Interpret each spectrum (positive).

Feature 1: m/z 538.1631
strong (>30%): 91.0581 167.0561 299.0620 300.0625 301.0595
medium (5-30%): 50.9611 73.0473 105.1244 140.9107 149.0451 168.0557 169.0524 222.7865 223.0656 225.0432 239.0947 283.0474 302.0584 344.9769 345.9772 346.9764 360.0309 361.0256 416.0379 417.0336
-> Reads as siloxane background ion. A better scan would help confirm this. Confidence 0.93. Retention time: 28.2 min. Collision energy 30.

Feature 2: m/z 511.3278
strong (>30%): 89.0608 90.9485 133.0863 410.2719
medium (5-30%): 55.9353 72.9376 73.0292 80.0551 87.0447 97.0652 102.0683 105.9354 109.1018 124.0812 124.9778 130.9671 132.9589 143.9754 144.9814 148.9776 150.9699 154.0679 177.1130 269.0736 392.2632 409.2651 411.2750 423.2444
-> Unknown. The spectrum may be mixed. Retention time: 26.0 min. Collision energy 30.

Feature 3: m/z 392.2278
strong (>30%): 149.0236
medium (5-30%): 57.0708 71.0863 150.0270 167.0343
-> Tentative composition C18H34NO8+. This spectrum alone may not be enough to confirm it. Confidence 0.66. The spectrum may be mixed. Retention time: 27.3 min. Collision energy 30.
Fragment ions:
57.0708 C4H9+
71.0863 C5H11+
149.0236 C8H5O3+
167.0343 C8H7O4+

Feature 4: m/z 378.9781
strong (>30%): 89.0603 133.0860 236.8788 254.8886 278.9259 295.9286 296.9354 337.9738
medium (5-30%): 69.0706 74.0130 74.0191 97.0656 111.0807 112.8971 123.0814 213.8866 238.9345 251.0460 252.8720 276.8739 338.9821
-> Unassigned. The spectrum may be mixed. Retention time: 28.3 min. Collision energy 30.

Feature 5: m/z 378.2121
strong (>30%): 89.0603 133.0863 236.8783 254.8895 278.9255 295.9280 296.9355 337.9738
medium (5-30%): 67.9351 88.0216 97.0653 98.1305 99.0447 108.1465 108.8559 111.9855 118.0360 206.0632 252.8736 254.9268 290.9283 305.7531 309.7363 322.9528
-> Unknown. Retention time: 27.0 min. Collision energy 30.

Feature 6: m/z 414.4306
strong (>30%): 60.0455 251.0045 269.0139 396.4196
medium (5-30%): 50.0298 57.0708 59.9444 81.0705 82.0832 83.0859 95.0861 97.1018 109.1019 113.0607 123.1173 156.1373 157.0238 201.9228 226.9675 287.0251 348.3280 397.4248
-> Tentative composition C26H56NO2+. Retention time: 27.0 min. Collision energy 30.

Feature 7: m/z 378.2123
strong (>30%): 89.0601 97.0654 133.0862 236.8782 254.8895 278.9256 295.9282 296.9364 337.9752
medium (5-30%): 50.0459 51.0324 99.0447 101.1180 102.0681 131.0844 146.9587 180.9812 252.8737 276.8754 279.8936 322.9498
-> No confident match or formula. Retention time: 28.1 min. Collision energy 30.

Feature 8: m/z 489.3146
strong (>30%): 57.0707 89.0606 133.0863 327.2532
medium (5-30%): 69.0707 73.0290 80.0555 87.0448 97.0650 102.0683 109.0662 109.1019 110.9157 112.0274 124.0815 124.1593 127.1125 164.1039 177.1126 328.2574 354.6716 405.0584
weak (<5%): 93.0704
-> Not annotated. Retention time: 27.4 min. Collision energy 30.

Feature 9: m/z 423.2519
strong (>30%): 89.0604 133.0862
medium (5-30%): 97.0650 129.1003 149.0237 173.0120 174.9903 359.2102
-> No confident match or formula. Retention time: 25.7 min. Collision energy 30.

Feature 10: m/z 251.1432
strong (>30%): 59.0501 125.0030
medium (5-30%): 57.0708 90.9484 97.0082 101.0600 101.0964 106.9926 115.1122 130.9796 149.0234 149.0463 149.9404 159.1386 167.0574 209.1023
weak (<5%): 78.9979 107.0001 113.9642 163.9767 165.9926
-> Unassigned. The spectrum may be mixed. Retention time: 25.5 min. Collision energy 30.

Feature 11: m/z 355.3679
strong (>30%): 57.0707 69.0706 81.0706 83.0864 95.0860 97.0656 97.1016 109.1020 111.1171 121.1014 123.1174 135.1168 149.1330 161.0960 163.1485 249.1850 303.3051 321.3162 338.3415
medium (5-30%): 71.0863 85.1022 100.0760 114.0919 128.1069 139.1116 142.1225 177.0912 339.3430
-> Tentatively the lipid FA 22:1 amide (C22H43NO, [M+NH4]+). Confidence 0.84. Retention time: 26.7 min. Collision energy 30.
Fragment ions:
57.0707 C4H9+
69.0706 C5H9+
71.0863 C5H11+
81.0706 C6H9+
83.0864 C6H11+
85.1022 C6H13+
95.0860 C7H11+
97.0656 C6H9O+
97.1016 C7H13+
100.0760 C5H10NO+
109.1020 C8H13+
111.1171 C8H15+
114.0919 C6H12NO+
121.1014 C9H13+
123.1174 C9H15+
128.1069 C7H14NO+
135.1168 C10H15+
139.1116 C9H15O+
142.1225 C8H16NO+
149.1330 C11H17+
163.1485 C12H19+

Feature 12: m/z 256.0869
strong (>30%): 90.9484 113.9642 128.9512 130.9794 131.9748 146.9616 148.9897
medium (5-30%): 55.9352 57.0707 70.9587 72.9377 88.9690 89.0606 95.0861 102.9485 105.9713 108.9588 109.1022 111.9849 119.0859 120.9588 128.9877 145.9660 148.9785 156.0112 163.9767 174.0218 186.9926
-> Likely iron adduct ion: FeC10H20N2O2+. Confidence 0.95. Retention time: 25.5 min. Collision energy 30.

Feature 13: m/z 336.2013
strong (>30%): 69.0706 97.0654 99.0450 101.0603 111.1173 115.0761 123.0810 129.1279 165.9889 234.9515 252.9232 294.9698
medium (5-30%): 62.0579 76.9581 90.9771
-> Tentative composition C15H30NO7+. This ion alone may not settle the call. Confidence 0.51. Retention time: 25.5 min. Collision energy 30.
Fragment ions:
69.0706 C5H9+
97.0654 C6H9O+
99.0450 C5H7O2+
101.0603 C5H9O2+
111.1173 C8H15+
115.0761 C6H11O2+
123.0810 C8H11O+
129.1279 C8H17O+

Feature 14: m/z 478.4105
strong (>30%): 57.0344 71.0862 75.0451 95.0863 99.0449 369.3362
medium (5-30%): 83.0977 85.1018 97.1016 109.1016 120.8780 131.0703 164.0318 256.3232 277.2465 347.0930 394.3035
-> No confident match or formula. Retention time: 25.5 min. Collision energy 30.

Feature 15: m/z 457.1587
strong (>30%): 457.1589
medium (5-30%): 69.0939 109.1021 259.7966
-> Ion formula C21H26N2NaO8+; adduct and structure open. This ion alone may not settle the call. Retention time: 28.2 min. Collision energy 30.

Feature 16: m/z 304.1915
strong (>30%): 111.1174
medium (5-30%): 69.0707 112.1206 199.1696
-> Formula candidates: C18H26NO3+ 0.56. The first would be C18H25NO3 as [M+H]+. If C18H26NO3+: fragment formulas: 199.1696 C12H23O2+, 111.1174 C8H15+, 69.0707 C5H9+. The spectrum may be mixed. Retention time: 28.2 min. Collision energy 30.

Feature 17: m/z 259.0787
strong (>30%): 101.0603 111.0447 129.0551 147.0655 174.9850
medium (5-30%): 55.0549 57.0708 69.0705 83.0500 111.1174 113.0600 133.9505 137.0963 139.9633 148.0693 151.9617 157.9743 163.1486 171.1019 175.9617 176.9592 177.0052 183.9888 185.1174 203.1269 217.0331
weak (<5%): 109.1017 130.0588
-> Formula candidates: C9H16NaO7+ 0.29. The spectrum may be mixed. Retention time: 27.8 min. Collision energy 30.

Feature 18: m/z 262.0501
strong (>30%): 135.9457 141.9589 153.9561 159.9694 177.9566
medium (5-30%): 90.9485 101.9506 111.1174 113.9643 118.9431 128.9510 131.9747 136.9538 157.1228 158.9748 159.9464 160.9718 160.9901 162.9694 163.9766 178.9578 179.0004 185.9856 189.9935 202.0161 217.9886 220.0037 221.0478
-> Reads as inorganic or metal-containing ion. Confidence 0.80. Retention time: 26.2 min. Collision energy 30.

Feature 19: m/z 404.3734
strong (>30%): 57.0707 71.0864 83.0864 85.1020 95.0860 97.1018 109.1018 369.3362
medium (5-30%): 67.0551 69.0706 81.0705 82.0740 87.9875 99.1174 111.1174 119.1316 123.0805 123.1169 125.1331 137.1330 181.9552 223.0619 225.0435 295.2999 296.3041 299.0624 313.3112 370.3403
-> Ion formula C23H50NO4+; adduct and structure open. Likely class: Glycerolipids. Confidence 1.00. Retention time: 26.6 min. Collision energy 30.
Fragment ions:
57.0707 C4H9+
67.0551 C5H7+
69.0706 C5H9+
71.0864 C5H11+
81.0705 C6H9+
83.0864 C6H11+
85.1020 C6H13+
95.0860 C7H11+
97.1018 C7H13+
99.1174 C7H15+
109.1018 C8H13+
111.1174 C8H15+
123.0805 C8H11O+
123.1169 C9H15+
125.1331 C9H17+
137.1330 C10H17+
295.2999 C20H39O+
313.3112 C20H41O2+

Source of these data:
Source given for the study: Reticulitermes speratus
MS platform: Q Exactive
Sample: tissue: King food; organism: Reticulitermes speratus; isolate: KF_MT552
